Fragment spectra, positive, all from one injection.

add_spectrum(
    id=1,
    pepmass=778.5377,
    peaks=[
    (67.055, 22, "C5H7+"),
    (79.055, 20, "C6H7+"),
    (81.070, 20, "C6H9+"),
    (86.097, 16, "C5H12N+"),
    (91.055, 29, "C7H7+"),
    (93.070, 13, "C7H9+"),
    (95.086, 21, "C7H11+"),
    (105.070, 12, "C8H9+"),
    (184.073, 47, "C5H15NO4P+"),
    (637.518, 100)
]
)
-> Composition C44H77NO8P+; not identified further. Estimated probability 1.00. Observed at 7.4 min. CE 40.

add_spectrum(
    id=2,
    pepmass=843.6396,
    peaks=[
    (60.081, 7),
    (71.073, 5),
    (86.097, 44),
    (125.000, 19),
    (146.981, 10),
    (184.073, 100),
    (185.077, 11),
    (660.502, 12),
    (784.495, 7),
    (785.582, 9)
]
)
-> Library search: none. No confident formula. Small ions: 86.097 C5H12N+, 60.081 C3H10N+. Observed at 7.4 min. CE 40.

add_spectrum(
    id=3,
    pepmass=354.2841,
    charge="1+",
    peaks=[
    (57.071, 6, "C4H9+"),
    (59.050, 28, "C3H7O+"),
    (71.088, 6),
    (87.045, 14, "C4H7O2+"),
    (88.112, 8),
    (99.044, 7, "C5H7O2+"),
    (103.075, 100, "C5H11O2+"),
    (173.881, 7),
    (320.918, 7),
    (340.393, 7)
]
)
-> C17H40NO6+; most likely C17H36O6 as [M+NH4]+. No structure assigned. Estimated probability 0.90. Observed at 7.3 min. CE 40.
Candidates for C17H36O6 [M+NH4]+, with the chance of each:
- CCCCOCCOCCOCOCCOCCOCCCC (0.23)
- something else (0.77)

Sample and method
Sample origin: Mus musculus
Instrument: Thermo Q Exactive Plus Orbitrap
Genotype: Fgf21 floxed control (wild type)
Treatment: sham surgery (control)
Material: heart
Method: positive ion mode, reversed phase C18
Time: 3 days post-surgery
Sample: timepoint: 3 Days
Data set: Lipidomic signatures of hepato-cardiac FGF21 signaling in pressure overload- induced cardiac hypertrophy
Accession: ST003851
